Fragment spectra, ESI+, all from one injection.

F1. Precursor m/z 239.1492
strong (>30%): 89.060 [C4H9O2+ (loss of C6H14O4)] 133.086 [C6H13O3+ (loss of C4H10O3)]
weak (<5%): 177.113 [C8H17O4+ (loss of C2H6O2)] 151.097 221.129 221.093 195.124
ID: [M+H]+ of C10H22O6, probably pentaethylene glycol, OCCOCCOCCOCCOCCO. Likely class: Organooxygen compounds. It comes off at 0.7 min.
Chance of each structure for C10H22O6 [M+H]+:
  90% pentaethylene glycol, OCCOCCOCCOCCOCCO
  10% something else

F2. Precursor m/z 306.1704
strong (>30%): 306.170 [C17H24NO4+ (precursor)]
medium (5-30%): 274.146 288.160 [C17H22NO3+ (loss of H2O)] 96.081 [C6H10N+]
weak (<5%): 256.134 [C16H18NO2+ (loss of CH6O2)] 228.138 [C15H18NO+ (loss of C2H6O3)] 246.150 [C15H20NO2+ (loss of C2H4O2)] 260.165 [C16H22NO2+ (loss of CH2O2)] 288.126 288.196 262.181 [C16H24NO2+ (loss of CO2)] 274.108 260.201 178.159 [C12H20N+ (loss of C5H4O4)] 119.086 [C9H11+ (loss of C8H13NO4)] 289.120 262.216 130.086 [C6H12NO2+ (loss of C11H12O2)]
ID: Ion formula C17H24NO4+; adduct and structure open. It comes off at 0.7 min.

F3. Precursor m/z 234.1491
strong (>30%): 234.149 [C14H20NO2+ (precursor)]
weak (<5%): 216.103 188.107 [C12H14NO+ (loss of C2H6O)] 217.108 111.044 [C6H7O2+ (loss of C8H13N)] 216.140 142.087 [C7H12NO2+ (loss of C7H8)] 125.060 [C7H9O2+ (loss of C7H11N)] 216.175 199.060 185.045 169.049 124.076 [C7H10NO+ (loss of C7H10O)] 173.082 83.049 [C5H7O+ (loss of C9H13NO)] 142.050 184.097 146.060 [C9H8NO+ (loss of C5H12O)]
ID: Best ion formula, uncertain: C14H20NO2+. It comes off at 0.7 min.

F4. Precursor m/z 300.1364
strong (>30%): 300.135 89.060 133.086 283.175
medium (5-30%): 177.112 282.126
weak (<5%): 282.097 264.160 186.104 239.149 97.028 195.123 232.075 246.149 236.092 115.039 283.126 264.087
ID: Precursor loses H2O to 282.126. By mass alone: 133.086 C6H13O3+, 89.060 C4H9O2+. Commonly read as 133.086 (polyethylene glycol unit), 89.060 (polyethylene glycol unit), though other structures fit. It comes off at 0.7 min.

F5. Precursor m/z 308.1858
strong (>30%): 308.186 [C17H26NO4+ (precursor)]
medium (5-30%): 291.134
weak (<5%): 290.105 123.105 262.109 291.099 111.044 [C6H7O2+ (loss of C11H19NO2)] 138.055 [C7H8NO2+ (loss of C10H18O2)] 178.159 [C12H20N+ (loss of C5H6O4)] 290.175 [C17H24NO3+ (loss of H2O)] 263.102 126.055 [C6H8NO2+ (loss of C11H18O2)] 124.076 [C7H10NO+ (loss of C10H16O3)] 262.181 [C16H24NO2+ (loss of CH2O2)] 135.044 [C8H7O2+ (loss of C9H19NO2)] 255.087 290.145 272.112
ID: Best ion formula, uncertain: C17H26NO4+. It comes off at 0.7 min.

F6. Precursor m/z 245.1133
strong (>30%): 245.112 [C10H17N2O5+ (precursor)]
medium (5-30%): 186.100 230.090 [C9H14N2O5+•] 100.112 [C6H14N+ (loss of C4H3NO5)]
weak (<5%): 209.092 [C10H13N2O3+ (loss of 2 H2O)] 203.102 [C8H15N2O4+ (loss of C2H2O)] 227.103 [C10H15N2O4+ (loss of H2O)] 111.044 [C6H7O2+ (loss of C4H10N2O3)] 185.092 [C8H13N2O3+ (loss of C2H4O2)] 100.075 [C5H10NO+ (loss of C5H7NO4)] 227.080 144.065 [C6H10NO3+ (loss of C4H7NO2)] 114.091 [C6H12NO+ (loss of C4H5NO4)] 126.054 [C6H8NO2+ (loss of C4H9NO3)] 110.060 [C6H8NO+ (loss of C4H9NO4)] 199.108 [C9H15N2O3+ (loss of CH2O2)] 83.049 [C5H7O+ (loss of C5H10N2O4)] 137.071 [C7H9N2O+ (loss of C3H8O4)]
ID: [M+H]+ of C10H16N2O5; best candidate, uncertain: palythine, COC1C(=N)CC(O)(CO)CC1=NCC(=O)O. Likely class: Carboxylic acids and derivatives. It comes off at 0.8 min.
Chance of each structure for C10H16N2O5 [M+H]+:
  66% palythine, COC1C(=N)CC(O)(CO)CC1=NCC(=O)O
  34% something else

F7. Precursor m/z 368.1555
strong (>30%): 138.055 [C7H8NO2+] 204.087 [C8H14NO5+ (loss of C6H12O5)] 186.076 [C8H12NO4+ (loss of C6H14O6)] 126.055 [C6H8NO2+] 144.066 [C6H10NO3+] 168.066 [C8H10NO3+]
medium (5-30%): 111.044 [C6H7O2+] 351.114 98.060 [C5H8NO+] 323.124 84.045 [C4H6NO+] 170.081 [C8H12NO3+ (loss of C6H14O7)] 128.071 [C6H10NO2+] 83.049 [C5H7O+] 96.044 [C5H6NO+] 97.029 [C5H5O2+] 290.124 [C12H20NO7+ (loss of C2H6O3)] 270.098 [C12H16NO6+ (loss of C2H10O4)]
ID: [M+H]+ of C14H25NO10; a weak lead is CC(=O)NC1C(OC2OC(C)C(O)C(O)C2O)OC(CO)C(O)C1O or something close to it. It comes off at 0.8 min.

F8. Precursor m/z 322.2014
strong (>30%): 322.203 [C18H28NO4+ (precursor)]
medium (5-30%): 162.113 [C7H16NO3+ (loss of C11H12O)] 304.175
weak (<5%): 192.175 [C13H22N+ (loss of C5H6O4)] 144.102 [C7H14NO2+ (loss of C11H14O2)] 259.131 146.082 [C6H12NO3+ (loss of C12H16O)] 241.119 123.105 111.044 [C6H7O2+] 128.071 277.117 99.044 304.086 305.114 85.029 125.060 110.060
ID: Likely formula C18H27NO4 ([M+H]+, ion C18H28NO4+). This scan alone may not settle the call. It comes off at 0.8 min.

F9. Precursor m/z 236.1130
strong (>30%): 138.055 [C7H8NO2+ (loss of C2H10O4)] 126.055 [C6H8NO2+ (loss of C3H10O4)] 182.081 [C9H12NO3+ (loss of 3 H2O)] 200.092 [C9H14NO4+ (loss of 2 H2O)]
medium (5-30%): 218.102 [C9H16NO5+ (loss of H2O)] 158.081 [C7H12NO3+ (loss of C2H6O3)] 168.066 [C8H10NO3+ (loss of CH8O3)] 84.045 [C4H6NO+ (loss of C5H12O5)] 140.071 [C7H10NO2+ (loss of C2H8O4)] 98.060 [C5H8NO+ (loss of C4H10O5)] 144.066 [C6H10NO3+ (loss of C3H8O3)] 141.055 [C7H9O3+ (loss of C2H9NO3)] 97.029 [C5H5O2+ (loss of C4H13NO4)] 111.044 [C6H7O2+ (loss of C3H11NO4)] 96.045 [C5H6NO+ (loss of C4H12O5)] 186.076 [C8H12NO4+ (loss of CH6O2)] 204.087 [C8H14NO5+ (loss of CH4O)] 108.044 [C6H6NO+ (loss of C3H12O5)]
ID: [M+H]+ of C9H17NO6; probably Methyl 2-acetamido-2-deoxy-glucopyranoside, COC1OC(CO)C(O)C(O)C1NC(C)=O or a near isomer. Likely class: Organooxygen compounds. It comes off at 0.8 min.

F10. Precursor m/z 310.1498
strong (>30%): 293.141 293.111 97.029 [C5H5O2+] 265.119 146.081 [C6H12NO3+ (loss of C6H12O5)] 215.108 292.141 95.049 [C6H7O+] 85.028 [C4H5O2+] 164.092 [C6H14NO4+ (loss of C6H10O4)] 111.044 [C6H7O2+ (loss of C6H17NO6)] 127.039 [C6H7O3+ (loss of C6H17NO5)] 275.130 268.843 293.174 87.044 [C4H7O2+] 229.122 113.059 [C6H9O2+ (loss of C6H15NO6)]
ID: Best ion formula, uncertain: C12H24NO8+. It comes off at 0.8 min.
Chance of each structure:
  15% CC1OC=CC(OC2OC(CO)C(O)C(O)C2O)C1O as [M+NH4]+
  6% Itoside l, OCC1OC(OC2C=CC(O)CC2O)C(O)C(O)C1O as [M+NH4]+
  4% NCC1OCCC(OC2OC(CO)C(O)C(O)C2O)C1O as [M+H]+
  75% something else

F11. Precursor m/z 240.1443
strong (>30%): 187.060 127.039 [C6H7O3+ (loss of C3H15NO3)] 85.029 [C4H5O2+ (loss of C5H17NO4)] 205.070 195.123 [C8H19O5+ (loss of CH3NO)] 89.060 [C4H9O2+ (loss of C5H13NO4)] 97.029 [C5H5O2+ (loss of C4H17NO4)] 95.049 [C6H7O+ (loss of C3H15NO5)] 109.029 [C6H5O2+ (loss of C3H17NO4)] 99.044 [C5H7O2+ (loss of C4H15NO4)] 223.096 205.123 155.034 173.045 123.044 [C7H7O2+ (loss of C2H15NO4)] 100.112 164.071 87.044 [C4H7O2+ (loss of C5H15NO4)]
ID: Best ion formula, uncertain: C9H22NO6+. The call may need more than this one scan. It comes off at 0.8 min.

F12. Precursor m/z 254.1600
strong (>30%): 223.108 127.039 [C6H7O3+ (loss of C4H17NO3)] 141.055 [C7H9O3+ (loss of C3H15NO3)] 87.044 [C4H7O2+ (loss of C6H17NO4)] 97.028 [C5H5O2+ (loss of C5H19NO4)] 194.116 187.061 169.050 159.065 [C7H11O4+ (loss of C3H13NO2)] 85.029 [C4H5O2+ (loss of C6H19NO4)] 236.127 99.044 [C5H7O2+ (loss of C5H17NO4)] 109.029 [C6H5O2+ (loss of C4H19NO4)] 180.101 208.133 219.086 201.076 236.164
ID: Best ion formula, uncertain: C10H24NO6+. The call may need more than this one scan. It comes off at 1.0 min.
Chance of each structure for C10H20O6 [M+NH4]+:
  16% O=CCOCCOCCOCCOCCO
  6% OCCOCCOCCOCC1OCCO1 (in silico)
  78% something else

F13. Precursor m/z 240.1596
strong (>30%): 240.160 [C13H22NO3+ (precursor)]
medium (5-30%): 166.123 [C10H16NO+ (loss of C3H6O2)] 164.071
weak (<5%): 155.034 182.081 [C9H12NO3+ (loss of C4H10)] 181.097 97.029 [C5H5O2+ (loss of C8H17NO)] 99.044 [C5H7O2+ (loss of C8H15NO)] 173.045 111.044 [C6H7O2+ (loss of C7H15NO)] 85.029 [C4H5O2+ (loss of C9H17NO)] 173.081 115.039 [C5H7O3+ (loss of C8H15N)] 87.044 [C4H7O2+ (loss of C9H15NO)] 101.060 [C5H9O2+ (loss of C8H13NO)] 127.039 [C6H7O3+ (loss of C7H15N)] 89.060 95.049 [C6H7O+ (loss of C7H15NO2)]
ID: Best ion formula, uncertain: C13H22NO3+. It comes off at 1.0 min.

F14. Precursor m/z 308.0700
strong (>30%): 308.071 [C13H14N3O4S+ (precursor)] 277.178 291.134 135.044 [C8H7O2+ (loss of C5H7N3O2S)]
medium (5-30%): 138.055 [C7H8NO2+ (loss of C6H6N2O2S)] 272.114 126.055 [C6H8NO2+ (loss of C7H6N2O2S)] 123.104 111.044 [C6H7O2+ (loss of C7H7N3O2S)] 83.049 [C5H7O+] 290.109 234.172 85.029 [C4H5O2+] 290.115 110.060 [C6H8NO+ (loss of C7H6N2O3S)] 164.071 [C9H10NO2+ (loss of C4H4N2O2S)] 125.060 [C7H9O2+ (loss of C6H5N3O2S)] 264.081 [C12H14N3O2S+ (loss of CO2)]
ID: Likely formula C13H13N3O4S ([M+H]+, ion C13H14N3O4S+). This scan alone may not settle the call. It comes off at 1.0 min.

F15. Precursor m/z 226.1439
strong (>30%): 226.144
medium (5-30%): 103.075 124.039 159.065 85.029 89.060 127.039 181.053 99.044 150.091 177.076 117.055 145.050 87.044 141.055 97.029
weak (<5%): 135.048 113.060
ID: By mass alone: 150.091 C9H12NO+, 141.055 C7H9O3+, 127.039 C6H7O3+, 124.039 C6H6NO2+, 117.055 C5H9O3+, 113.060 C6H9O2+, 103.075 C5H11O2+, 99.044 C5H7O2+, 97.029 C5H5O2+, 89.060 C4H9O2+, 87.044 C4H7O2+, 85.029 C4H5O2+. Commonly read as 89.060 (polyethylene glycol unit), though other structures fit. It comes off at 1.0 min.

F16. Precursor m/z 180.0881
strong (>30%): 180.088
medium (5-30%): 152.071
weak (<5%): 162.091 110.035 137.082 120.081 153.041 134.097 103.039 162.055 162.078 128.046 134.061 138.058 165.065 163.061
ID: Likely formula C7H9N5O ([M+H]+, ion C7H10N5O+). It comes off at 1.0 min.

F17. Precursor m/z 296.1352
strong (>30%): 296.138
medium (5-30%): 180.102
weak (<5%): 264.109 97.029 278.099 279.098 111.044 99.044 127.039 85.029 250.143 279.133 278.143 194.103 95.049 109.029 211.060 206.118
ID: Precursor loses CH4O to 264.109. By mass alone: 109.029 C6H5O2+, 99.044 C5H7O2+, 95.049 C6H7O+, 85.029 C4H5O2+. It comes off at 1.1 min.

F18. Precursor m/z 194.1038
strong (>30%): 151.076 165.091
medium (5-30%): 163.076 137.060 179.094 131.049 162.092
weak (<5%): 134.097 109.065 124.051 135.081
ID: Best ion formula, uncertain: C8H12N5O+. This scan alone may not settle the call. It comes off at 1.1 min.

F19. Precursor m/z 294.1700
strong (>30%): 294.171 [C16H24NO4+ (precursor)]
medium (5-30%): 84.081 [C5H10N+]
weak (<5%): 129.102 277.119 249.123 276.122 138.055 [C7H8NO2+ (loss of C9H16O2)] 111.044 [C6H7O2+ (loss of C10H17NO2)] 221.118 [C13H17O3+ (loss of C3H7NO)] 98.060 [C5H8NO+ (loss of C11H16O3)] 128.071 [C6H10NO2+ (loss of C10H14O2)] 126.055 [C6H8NO2+ (loss of C10H16O2)] 83.049 [C5H7O+] 276.088 97.029 [C5H5O2+ (loss of C11H19NO2)] 128.041 277.152 141.055 [C7H9O3+ (loss of C9H15NO)]
ID: Best ion formula, uncertain: C16H24NO4+. It comes off at 1.1 min.

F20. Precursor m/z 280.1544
strong (>30%): 280.155 [C15H22NO4+ (precursor)]
weak (<5%): 262.104 263.102 167.071 [C9H11O3+ (loss of C6H11NO)] 111.044 [C6H7O2+ (loss of C9H15NO2)] 262.145 [C15H20NO3+ (loss of H2O)] 213.076 235.108 149.024 [C8H5O3+ (loss of C7H17NO)] 216.103 [C13H14NO2+ (loss of C2H8O2)] 217.126 113.060 [C6H9O2+ (loss of C9H13NO2)] 234.113 [C13H16NO3+ (loss of C2H6O)] 227.091 83.049 [C5H7O+ (loss of C10H15NO3)] 150.027 85.029 [C4H5O2+ (loss of C11H17NO2)] 153.055 [C8H9O3+ (loss of C7H13NO)]
ID: Best ion formula, uncertain: C15H22NO4+. It comes off at 1.2 min.

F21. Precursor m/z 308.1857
strong (>30%): 308.186 [C17H26NO4+ (precursor)]
medium (5-30%): 291.134
weak (<5%): 123.104 111.044 [C6H7O2+ (loss of C11H19NO2)] 291.098 138.055 [C7H8NO2+ (loss of C10H18O2)] 276.144 263.102 83.049 [C5H7O+] 129.055 [C6H9O3+ (loss of C11H17NO)] 99.044 [C5H7O2+] 290.107 290.147 110.060 [C6H8NO+ (loss of C11H18O3)] 195.065 [C10H11O4+ (loss of C7H15N)] 85.029 [C4H5O2+] 84.045 [C4H6NO+] 122.096 [C8H12N+ (loss of C9H14O4)]
ID: Best ion formula, uncertain: C17H26NO4+. This scan alone may not settle the call. It comes off at 1.3 min.
Chance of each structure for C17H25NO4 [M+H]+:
  13% 9-Methylstreptimidone, CC=CC(C)=CC(C)C(=O)CC(O)CC1CC(=O)NC(=O)C1
  87% something else

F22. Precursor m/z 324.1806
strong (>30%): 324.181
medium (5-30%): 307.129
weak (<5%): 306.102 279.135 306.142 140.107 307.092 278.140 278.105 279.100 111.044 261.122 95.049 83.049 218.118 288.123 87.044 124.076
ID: Best ion formula, uncertain: C17H26NO5+. This ion alone may not settle the call. It comes off at 1.3 min.

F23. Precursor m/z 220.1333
strong (>30%): 220.133 [C13H18NO2+ (precursor)] 128.071 [C6H10NO2+ (loss of C7H8)]
medium (5-30%): 170.081 111.044 [C6H7O2+ (loss of C7H11N)] 188.092 126.055 [C6H8NO2+ (loss of C7H10)] 83.049 [C5H7O+ (loss of C8H11NO)] 110.060 [C6H8NO+ (loss of C7H10O)] 84.045 [C4H6NO+ (loss of C9H12O)]
weak (<5%): 146.081 152.071 [C8H10NO2+ (loss of C5H8)] 116.071 [C5H10NO2+ (loss of C8H8)] 99.044 [C5H7O2+ (loss of C8H11N)] 100.076 [C5H10NO+ (loss of C8H8O)] 202.107 202.123 [C13H16NO+ (loss of H2O)] 86.060 [C4H8NO+ (loss of C9H10O)] 160.112 [C11H14N+ (loss of C2H4O2)]
ID: Likely formula C13H17NO2 ([M+H]+, ion C13H18NO2+). It comes off at 1.3 min.

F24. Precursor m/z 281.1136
strong (>30%): 281.115 [C13H17N2O5+ (precursor)] 263.139 263.103 [C13H15N2O4+ (loss of H2O)]
medium (5-30%): 245.129 120.081 [C8H10N+ (loss of C5H7NO5)] 262.968 220.957 219.113 [C12H15N2O2+ (loss of CH2O3)] 235.109 264.087 [C13H14NO5+ (loss of NH3)] 218.082 [C12H12NO3+ (loss of CH5NO2)] 217.099 245.092 [C13H13N2O3+ (loss of 2 H2O)] 236.092 [C12H14NO4+ (loss of CH3NO)]
weak (<5%): 125.060 [C7H9O2+ (loss of C6H8N2O3)] 246.076 [C13H12NO4+ (loss of H2O + NH3)] 264.126 237.124 [C12H17N2O3+ (loss of CO2)]
ID: Likely formula C13H16N2O5 ([M+H]+, ion C13H17N2O5+). This scan alone may not settle the call. It comes off at 1.4 min.

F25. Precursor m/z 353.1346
strong (>30%): 353.135 [C16H21N2O7+ (precursor)] 335.124 [C16H19N2O6+ (loss of H2O)]
medium (5-30%): 336.114 317.113 [C16H17N2O5+ (loss of 2 H2O)] 307.130 [C15H19N2O5+ (loss of CH2O2)] 335.087 289.118 [C15H17N2O4+ (loss of CH2O2 + H2O)] 336.155 318.102 307.093 [C14H15N2O6+ (loss of C2H6O)] 291.135 [C15H19N2O4+ (loss of CH2O3)] 335.161 275.103 [C14H15N2O4+ (loss of C2H6O3)] 308.121 138.055 [C7H8NO2+] 293.114 [C14H17N2O5+ (loss of C2H4O2)] 308.160 317.077
ID: Best ion formula, uncertain: C16H21N2O7+. It comes off at 1.4 min.

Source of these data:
Source given for the study: Ocean Environmental Samples
MS platform: Q Exactive
Run details: method: Q Exactive
Study: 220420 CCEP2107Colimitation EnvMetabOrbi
